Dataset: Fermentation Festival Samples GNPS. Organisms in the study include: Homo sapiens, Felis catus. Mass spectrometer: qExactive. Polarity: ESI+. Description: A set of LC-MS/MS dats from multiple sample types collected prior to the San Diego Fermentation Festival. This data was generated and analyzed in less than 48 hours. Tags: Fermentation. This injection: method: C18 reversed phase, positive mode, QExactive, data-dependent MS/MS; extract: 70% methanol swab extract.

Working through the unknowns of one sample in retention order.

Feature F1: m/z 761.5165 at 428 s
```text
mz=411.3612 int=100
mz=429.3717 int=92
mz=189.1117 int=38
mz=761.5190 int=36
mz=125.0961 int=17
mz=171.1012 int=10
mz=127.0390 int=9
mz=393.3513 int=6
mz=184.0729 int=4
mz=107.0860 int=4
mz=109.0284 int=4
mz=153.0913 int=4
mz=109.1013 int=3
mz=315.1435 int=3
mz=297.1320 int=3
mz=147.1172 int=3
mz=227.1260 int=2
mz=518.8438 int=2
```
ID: Low-mass fragments fit 127.0390 C6H7O3+, 125.0961 C8H13O+. Formula: undetermined. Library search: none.

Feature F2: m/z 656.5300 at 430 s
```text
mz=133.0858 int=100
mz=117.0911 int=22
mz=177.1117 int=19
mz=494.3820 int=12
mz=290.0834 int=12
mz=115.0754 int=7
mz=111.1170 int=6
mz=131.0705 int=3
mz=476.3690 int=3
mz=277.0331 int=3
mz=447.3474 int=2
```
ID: Low-mass fragments fit 133.0858 C6H13O3+, 117.0911 C6H13O2+, 115.0754 C6H11O2+, 111.1170 C8H15+. Possible markers: 133.0858 (polyethylene glycol unit). Formula: undetermined. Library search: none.

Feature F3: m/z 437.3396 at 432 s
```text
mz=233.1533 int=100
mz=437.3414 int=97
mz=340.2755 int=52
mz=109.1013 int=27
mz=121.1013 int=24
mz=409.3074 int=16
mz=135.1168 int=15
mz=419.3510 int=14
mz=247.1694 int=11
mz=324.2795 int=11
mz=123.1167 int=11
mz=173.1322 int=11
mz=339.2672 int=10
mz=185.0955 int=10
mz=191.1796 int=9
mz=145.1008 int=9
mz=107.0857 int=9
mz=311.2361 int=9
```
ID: Low-mass fragments fit 173.1322 C13H17+, 145.1008 C11H13+, 135.1168 C10H15+, 123.1167 C9H15+, 109.1013 C8H13+, 107.0857 C8H11+. Formula: undetermined. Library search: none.

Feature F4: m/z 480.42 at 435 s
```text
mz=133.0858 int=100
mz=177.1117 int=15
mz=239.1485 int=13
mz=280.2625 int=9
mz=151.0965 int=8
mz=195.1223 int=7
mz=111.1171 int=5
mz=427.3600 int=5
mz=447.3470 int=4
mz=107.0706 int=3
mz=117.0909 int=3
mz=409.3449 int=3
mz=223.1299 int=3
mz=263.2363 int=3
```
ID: Low-mass fragments fit 151.0965 C6H15O4+, 133.0858 C6H13O3+, 111.1171 C8H15+. Possible markers: 133.0858 (polyethylene glycol unit). Formula: undetermined. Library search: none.

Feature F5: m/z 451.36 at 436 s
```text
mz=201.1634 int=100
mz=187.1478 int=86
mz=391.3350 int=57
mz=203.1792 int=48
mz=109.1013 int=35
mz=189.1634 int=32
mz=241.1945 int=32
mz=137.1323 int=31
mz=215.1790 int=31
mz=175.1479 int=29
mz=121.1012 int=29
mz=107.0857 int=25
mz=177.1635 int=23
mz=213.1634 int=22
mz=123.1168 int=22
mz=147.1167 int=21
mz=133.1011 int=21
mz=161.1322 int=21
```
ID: Low-mass fragments fit 161.1322 C12H17+, 147.1167 C11H15+, 137.1323 C10H17+, 133.1011 C10H13+, 123.1168 C9H15+, 109.1013 C8H13+, 107.0857 C8H11+. Formula: undetermined. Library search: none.

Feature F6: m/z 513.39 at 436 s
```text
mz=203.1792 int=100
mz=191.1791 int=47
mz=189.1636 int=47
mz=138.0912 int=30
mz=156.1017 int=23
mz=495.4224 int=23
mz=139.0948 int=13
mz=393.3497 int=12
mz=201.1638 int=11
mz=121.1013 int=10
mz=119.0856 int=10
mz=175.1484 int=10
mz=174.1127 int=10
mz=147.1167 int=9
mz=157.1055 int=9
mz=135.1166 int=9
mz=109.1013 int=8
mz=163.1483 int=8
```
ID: Low-mass fragments fit 174.1127 C8H16NO3+, 163.1483 C12H19+, 156.1017 C8H14NO2+, 147.1167 C11H15+, 138.0912 C8H12NO+, 135.1166 C10H15+, 119.0856 C9H11+, 109.1013 C8H13+. Formula: undetermined. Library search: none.

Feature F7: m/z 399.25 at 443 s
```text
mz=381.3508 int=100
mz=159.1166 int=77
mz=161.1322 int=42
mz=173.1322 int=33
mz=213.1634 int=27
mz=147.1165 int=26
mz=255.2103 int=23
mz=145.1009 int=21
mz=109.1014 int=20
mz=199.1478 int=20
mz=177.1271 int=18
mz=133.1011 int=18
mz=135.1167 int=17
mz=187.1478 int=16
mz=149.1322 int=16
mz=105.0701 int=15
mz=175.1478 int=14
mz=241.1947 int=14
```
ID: Low-mass fragments fit 173.1322 C13H17+, 161.1322 C12H17+, 159.1166 C12H15+, 149.1322 C11H17+, 147.1165 C11H15+, 145.1009 C11H13+, 135.1167 C10H15+, 133.1011 C10H13+, 109.1014 C8H13+, 105.0701 C8H9+. Formula: undetermined. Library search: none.

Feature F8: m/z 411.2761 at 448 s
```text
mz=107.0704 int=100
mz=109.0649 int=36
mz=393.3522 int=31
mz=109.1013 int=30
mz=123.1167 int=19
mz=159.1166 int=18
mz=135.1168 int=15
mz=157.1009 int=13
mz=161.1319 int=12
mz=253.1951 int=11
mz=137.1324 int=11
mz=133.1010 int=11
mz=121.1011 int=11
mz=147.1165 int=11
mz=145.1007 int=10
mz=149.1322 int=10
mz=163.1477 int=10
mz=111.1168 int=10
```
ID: Low-mass fragments fit 163.1477 C12H19+, 161.1319 C12H17+, 159.1166 C12H15+, 157.1009 C12H13+, 149.1322 C11H17+, 147.1165 C11H15+, 145.1007 C11H13+, 137.1324 C10H17+, 135.1168 C10H15+, 133.1010 C10H13+, 123.1167 C9H15+, 111.1168 C8H15+, 109.1013 C8H13+, 109.0649 C7H9O+, 107.0704 C4H11O3+. Formula: undetermined. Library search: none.

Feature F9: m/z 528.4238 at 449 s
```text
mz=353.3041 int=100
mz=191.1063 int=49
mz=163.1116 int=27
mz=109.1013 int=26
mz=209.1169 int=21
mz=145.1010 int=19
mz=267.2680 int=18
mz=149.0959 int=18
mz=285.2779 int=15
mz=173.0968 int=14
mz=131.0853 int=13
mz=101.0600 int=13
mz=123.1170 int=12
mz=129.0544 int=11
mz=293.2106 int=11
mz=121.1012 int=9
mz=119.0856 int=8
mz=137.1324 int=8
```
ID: Low-mass fragments fit 163.1116 C11H15O+, 149.0959 C10H13O+, 145.1010 C11H13+, 137.1324 C10H17+, 131.0853 C10H11+, 129.0544 C6H9O3+, 123.1170 C9H15+, 119.0856 C9H11+, 109.1013 C8H13+, 101.0600 C5H9O2+. Formula: undetermined. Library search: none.

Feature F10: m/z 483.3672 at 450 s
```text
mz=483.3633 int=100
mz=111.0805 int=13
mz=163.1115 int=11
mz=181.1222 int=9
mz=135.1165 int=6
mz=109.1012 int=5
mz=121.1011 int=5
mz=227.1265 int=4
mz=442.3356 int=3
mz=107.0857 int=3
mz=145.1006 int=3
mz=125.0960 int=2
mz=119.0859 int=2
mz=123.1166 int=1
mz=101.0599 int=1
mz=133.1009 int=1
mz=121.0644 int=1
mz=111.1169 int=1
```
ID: Low-mass fragments fit 163.1115 C11H15O+, 145.1006 C11H13+, 135.1165 C10H15+, 133.1009 C10H13+, 125.0960 C8H13O+, 123.1166 C9H15+, 119.0859 C9H11+, 111.1169 C8H15+, 111.0805 C7H11O+, 109.1012 C8H13+, 107.0857 C8H11+, 101.0599 C5H9O2+. Formula: undetermined. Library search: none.

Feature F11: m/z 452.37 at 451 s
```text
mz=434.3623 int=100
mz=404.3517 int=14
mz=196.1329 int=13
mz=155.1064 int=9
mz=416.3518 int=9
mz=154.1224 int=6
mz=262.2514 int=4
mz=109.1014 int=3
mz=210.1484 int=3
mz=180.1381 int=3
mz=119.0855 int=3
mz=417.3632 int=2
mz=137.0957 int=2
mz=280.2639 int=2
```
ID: Low-mass fragments fit 155.1064 C9H15O2+, 154.1224 C9H16NO+. Formula: undetermined. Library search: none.

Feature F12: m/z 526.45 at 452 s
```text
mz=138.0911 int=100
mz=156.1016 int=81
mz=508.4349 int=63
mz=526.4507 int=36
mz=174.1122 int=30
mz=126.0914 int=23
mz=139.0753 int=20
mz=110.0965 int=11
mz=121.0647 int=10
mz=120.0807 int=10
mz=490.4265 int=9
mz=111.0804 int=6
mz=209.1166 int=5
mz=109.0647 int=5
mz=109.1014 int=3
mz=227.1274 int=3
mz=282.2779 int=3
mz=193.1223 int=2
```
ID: Low-mass fragments fit 156.1016 C8H14NO2+, 138.0911 C8H12NO+, 126.0914 C7H12NO+, 121.0647 C8H9O+, 120.0807 C8H10N+, 111.0804 C7H11O+, 110.0965 C7H12N+. Formula: undetermined. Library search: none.

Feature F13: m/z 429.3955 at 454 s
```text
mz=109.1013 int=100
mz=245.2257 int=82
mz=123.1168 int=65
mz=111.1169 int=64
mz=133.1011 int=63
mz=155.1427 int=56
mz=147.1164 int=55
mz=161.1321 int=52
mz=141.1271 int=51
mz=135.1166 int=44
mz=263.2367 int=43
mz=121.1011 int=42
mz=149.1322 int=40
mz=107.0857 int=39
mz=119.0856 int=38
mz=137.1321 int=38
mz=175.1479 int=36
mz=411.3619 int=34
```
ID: Low-mass fragments fit 161.1321 C12H17+, 155.1427 C10H19O+, 149.1322 C11H17+, 147.1164 C11H15+, 141.1271 C9H17O+, 137.1321 C10H17+, 135.1166 C10H15+, 133.1011 C10H13+, 123.1168 C9H15+, 119.0856 C9H11+, 111.1169 C8H15+, 109.1013 C8H13+, 107.0857 C8H11+. Formula: undetermined. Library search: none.

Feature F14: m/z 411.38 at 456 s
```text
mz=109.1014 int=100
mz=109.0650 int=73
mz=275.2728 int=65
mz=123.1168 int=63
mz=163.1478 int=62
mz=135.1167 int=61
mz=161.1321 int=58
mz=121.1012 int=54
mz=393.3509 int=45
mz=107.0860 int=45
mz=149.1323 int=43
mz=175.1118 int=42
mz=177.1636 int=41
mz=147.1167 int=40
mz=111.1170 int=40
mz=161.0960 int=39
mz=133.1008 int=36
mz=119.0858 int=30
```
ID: Low-mass fragments fit 163.1478 C12H19+, 161.1321 C12H17+, 149.1323 C11H17+, 147.1167 C11H15+, 135.1167 C10H15+, 133.1008 C10H13+, 123.1168 C9H15+, 119.0858 C9H11+, 111.1170 C8H15+, 109.1014 C8H13+, 109.0650 C7H9O+, 107.0860 C8H11+. Formula: undetermined. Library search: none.

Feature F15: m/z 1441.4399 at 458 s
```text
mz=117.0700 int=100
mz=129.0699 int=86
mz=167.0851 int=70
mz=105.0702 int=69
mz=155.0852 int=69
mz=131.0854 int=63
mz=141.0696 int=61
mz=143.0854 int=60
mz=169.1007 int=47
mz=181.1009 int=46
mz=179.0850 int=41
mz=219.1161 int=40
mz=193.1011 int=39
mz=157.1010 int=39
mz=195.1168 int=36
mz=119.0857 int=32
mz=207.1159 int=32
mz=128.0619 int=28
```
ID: Low-mass fragments fit 169.1007 C13H13+, 157.1010 C12H13+, 155.0852 C12H11+, 143.0854 C11H11+, 141.0696 C11H9+, 131.0854 C10H11+, 129.0699 C10H9+, 119.0857 C9H11+, 117.0700 C9H9+, 105.0702 C8H9+. Formula: undetermined. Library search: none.

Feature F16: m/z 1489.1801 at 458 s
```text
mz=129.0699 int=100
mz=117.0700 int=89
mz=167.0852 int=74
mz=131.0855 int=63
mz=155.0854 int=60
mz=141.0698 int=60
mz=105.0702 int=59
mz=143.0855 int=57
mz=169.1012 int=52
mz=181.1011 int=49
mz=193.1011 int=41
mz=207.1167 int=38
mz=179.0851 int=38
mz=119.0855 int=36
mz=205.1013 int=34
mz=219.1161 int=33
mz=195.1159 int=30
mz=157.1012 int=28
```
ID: Low-mass fragments fit 169.1012 C13H13+, 157.1012 C12H13+, 155.0854 C12H11+, 143.0855 C11H11+, 141.0698 C11H9+, 131.0855 C10H11+, 129.0699 C10H9+, 119.0855 C9H11+, 117.0700 C9H9+, 105.0702 C8H9+. Formula: undetermined. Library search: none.

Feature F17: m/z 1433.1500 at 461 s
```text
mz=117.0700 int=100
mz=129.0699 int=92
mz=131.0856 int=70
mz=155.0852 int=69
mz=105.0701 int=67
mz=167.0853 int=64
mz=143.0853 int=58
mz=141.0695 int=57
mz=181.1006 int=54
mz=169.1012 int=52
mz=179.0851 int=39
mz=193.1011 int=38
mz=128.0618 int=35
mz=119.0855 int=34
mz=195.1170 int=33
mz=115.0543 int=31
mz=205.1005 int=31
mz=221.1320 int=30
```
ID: Low-mass fragments fit 169.1012 C13H13+, 155.0852 C12H11+, 143.0853 C11H11+, 141.0695 C11H9+, 131.0856 C10H11+, 129.0699 C10H9+, 119.0855 C9H11+, 117.0700 C9H9+, 115.0543 C9H7+, 105.0701 C8H9+. Formula: undetermined. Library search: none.

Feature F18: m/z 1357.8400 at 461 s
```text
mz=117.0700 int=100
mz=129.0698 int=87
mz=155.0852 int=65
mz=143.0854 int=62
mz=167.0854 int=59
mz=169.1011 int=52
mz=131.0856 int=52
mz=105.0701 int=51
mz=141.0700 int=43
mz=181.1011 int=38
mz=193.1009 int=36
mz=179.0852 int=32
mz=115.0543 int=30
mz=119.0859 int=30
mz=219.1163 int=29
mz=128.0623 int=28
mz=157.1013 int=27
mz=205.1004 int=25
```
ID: Low-mass fragments fit 169.1011 C13H13+, 157.1013 C12H13+, 155.0852 C12H11+, 143.0854 C11H11+, 141.0700 C11H9+, 131.0856 C10H11+, 129.0698 C10H9+, 119.0859 C9H11+, 117.0700 C9H9+, 115.0543 C9H7+, 105.0701 C8H9+. Formula: undetermined. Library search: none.

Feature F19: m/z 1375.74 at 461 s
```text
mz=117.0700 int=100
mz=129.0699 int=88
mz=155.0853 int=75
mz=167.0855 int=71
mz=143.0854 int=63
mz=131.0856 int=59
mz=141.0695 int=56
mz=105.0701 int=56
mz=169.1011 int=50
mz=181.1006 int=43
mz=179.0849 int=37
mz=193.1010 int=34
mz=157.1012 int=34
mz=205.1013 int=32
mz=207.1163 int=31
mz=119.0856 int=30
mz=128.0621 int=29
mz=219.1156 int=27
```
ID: Low-mass fragments fit 169.1011 C13H13+, 157.1012 C12H13+, 155.0853 C12H11+, 143.0854 C11H11+, 141.0695 C11H9+, 131.0856 C10H11+, 129.0699 C10H9+, 119.0856 C9H11+, 117.0700 C9H9+, 105.0701 C8H9+. Formula: undetermined. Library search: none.

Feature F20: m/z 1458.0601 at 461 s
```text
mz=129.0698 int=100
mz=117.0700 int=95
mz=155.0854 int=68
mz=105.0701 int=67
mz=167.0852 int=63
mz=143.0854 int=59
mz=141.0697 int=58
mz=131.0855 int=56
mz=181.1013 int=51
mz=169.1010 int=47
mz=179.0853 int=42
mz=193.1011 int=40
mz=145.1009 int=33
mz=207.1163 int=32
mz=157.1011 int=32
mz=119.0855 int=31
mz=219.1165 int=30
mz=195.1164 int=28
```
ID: Low-mass fragments fit 169.1010 C13H13+, 157.1011 C12H13+, 155.0854 C12H11+, 145.1009 C11H13+, 143.0854 C11H11+, 141.0697 C11H9+, 131.0855 C10H11+, 129.0698 C10H9+, 119.0855 C9H11+, 117.0700 C9H9+, 105.0701 C8H9+. Formula: undetermined. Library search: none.

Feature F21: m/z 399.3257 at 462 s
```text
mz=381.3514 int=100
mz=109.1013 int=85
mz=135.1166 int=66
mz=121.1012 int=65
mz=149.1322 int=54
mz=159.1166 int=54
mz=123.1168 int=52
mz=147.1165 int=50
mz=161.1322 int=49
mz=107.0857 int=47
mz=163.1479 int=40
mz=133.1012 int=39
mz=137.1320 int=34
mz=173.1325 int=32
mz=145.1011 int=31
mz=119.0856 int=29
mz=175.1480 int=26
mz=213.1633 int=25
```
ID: Low-mass fragments fit 173.1325 C13H17+, 163.1479 C12H19+, 161.1322 C12H17+, 159.1166 C12H15+, 149.1322 C11H17+, 147.1165 C11H15+, 145.1011 C11H13+, 137.1320 C10H17+, 135.1166 C10H15+, 133.1012 C10H13+, 123.1168 C9H15+, 119.0856 C9H11+, 109.1013 C8H13+, 107.0857 C8H11+. Formula: undetermined. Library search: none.

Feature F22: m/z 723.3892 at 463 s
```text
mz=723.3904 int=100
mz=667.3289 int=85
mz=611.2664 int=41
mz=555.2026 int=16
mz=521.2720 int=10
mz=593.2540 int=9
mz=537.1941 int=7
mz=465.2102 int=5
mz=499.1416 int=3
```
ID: Formula: undetermined. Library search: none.

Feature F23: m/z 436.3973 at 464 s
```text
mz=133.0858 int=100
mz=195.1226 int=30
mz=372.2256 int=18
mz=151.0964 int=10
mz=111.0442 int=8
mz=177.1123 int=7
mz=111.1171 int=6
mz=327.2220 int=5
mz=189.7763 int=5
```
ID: Low-mass fragments fit 151.0964 C6H15O4+, 133.0858 C6H13O3+, 111.1171 C8H15+, 111.0442 C6H7O2+. Possible markers: 133.0858 (polyethylene glycol unit). Formula: undetermined. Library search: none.

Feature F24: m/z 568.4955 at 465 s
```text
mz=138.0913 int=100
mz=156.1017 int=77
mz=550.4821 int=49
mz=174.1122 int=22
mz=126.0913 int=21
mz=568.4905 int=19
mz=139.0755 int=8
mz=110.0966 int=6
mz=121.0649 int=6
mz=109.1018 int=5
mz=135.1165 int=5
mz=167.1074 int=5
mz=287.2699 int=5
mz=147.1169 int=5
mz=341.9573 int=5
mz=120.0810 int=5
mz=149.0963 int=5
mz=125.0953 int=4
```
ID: Low-mass fragments fit 174.1122 C8H16NO3+, 156.1017 C8H14NO2+, 138.0913 C8H12NO+, 135.1165 C10H15+, 126.0913 C7H12NO+, 121.0649 C8H9O+, 110.0966 C7H12N+, 109.1018 C8H13+. Formula: undetermined. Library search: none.

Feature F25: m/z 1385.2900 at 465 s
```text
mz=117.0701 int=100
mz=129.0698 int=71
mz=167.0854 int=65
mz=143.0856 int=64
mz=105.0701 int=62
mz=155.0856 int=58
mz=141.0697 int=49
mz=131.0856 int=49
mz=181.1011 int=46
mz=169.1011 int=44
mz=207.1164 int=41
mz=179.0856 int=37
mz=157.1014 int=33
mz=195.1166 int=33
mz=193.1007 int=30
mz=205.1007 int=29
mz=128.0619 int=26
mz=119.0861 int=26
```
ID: Low-mass fragments fit 169.1011 C13H13+, 157.1014 C12H13+, 155.0856 C12H11+, 143.0856 C11H11+, 141.0697 C11H9+, 131.0856 C10H11+, 129.0698 C10H9+, 119.0861 C9H11+, 117.0701 C9H9+, 105.0701 C8H9+. Formula: undetermined. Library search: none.
